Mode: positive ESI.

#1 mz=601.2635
93.0718 1
119.0851 1 C9H11+
121.1008 1 C9H13+
131.0849 1 C10H11+
143.0845 1
145.1018 2 C11H13+
157.0983 1
159.1184 2
161.0952 1
165.0904 2 C10H13O2+
167.1063 2 C10H15O2+
171.1170 2 C13H15+
173.1299 1
197.1300 1
207.1375 1 C13H19O2+
221.1312 1
221.1548 3 C14H21O2+
222.1555 1
233.1512 1 C13H22NaO2+
249.1614 1
270.9861 6
601.2630 100 C30H42NaO11+ (precursor)
Call: Ion formula probably C30H42NaO11+. This scan alone may not settle the call. Confidence 0.68. Eluted at 7.2 min.

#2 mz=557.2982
81.0706 3
83.0861 2
85.1026 6
95.0863 10 C7H11+
97.1016 5 C7H13+
99.1160 3
109.1024 9 C8H13+
111.1164 2
123.1162 5 C9H15+
125.1329 3
137.1334 2
165.1636 3
221.2249 3
239.2371 58 C16H31O+
240.2396 10
257.2480 10 C16H33O2+
258.2502 3
275.2603 4
313.2736 100 C19H37O3+
314.2755 22
315.2787 3
331.2838 2
Call: Tentatively the lipid SQMG 16:0 (C25H48O11S, [M+H]+). Confidence 0.66. Eluted at 7.2 min.

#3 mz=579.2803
115.0377 2
149.0234 3
165.0888 2
176.9855 1
195.0052 4
198.9721 3
209.1316 2
212.9807 2
230.9930 7
249.0038 9
313.2767 3
323.0388 2
341.0505 9
353.2661 100 C19H38NaO4+
354.2705 26
355.2711 3
395.2778 6 C21H40NaO5+ (loss of C4H8O6S)
445.2958 2
481.3126 2
485.2055 3
549.2092 2
579.2828 17 C25H48NaO11S+ (precursor)
Call: Probably SQMG 16:0, C25H48O11S, as [M+Na]+. Confidence 0.74. Eluted at 7.2 min.

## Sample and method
Organism: Kyphosus hawaiiensis
Mass spectrometer: maXis
Preparation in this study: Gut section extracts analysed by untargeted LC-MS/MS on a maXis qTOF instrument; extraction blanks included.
This injection: material: hindgut; treatment: Sargassum diet; setting: farmed
Title: Kyphosid gut samples from Kona monodiet trials Feb 2020
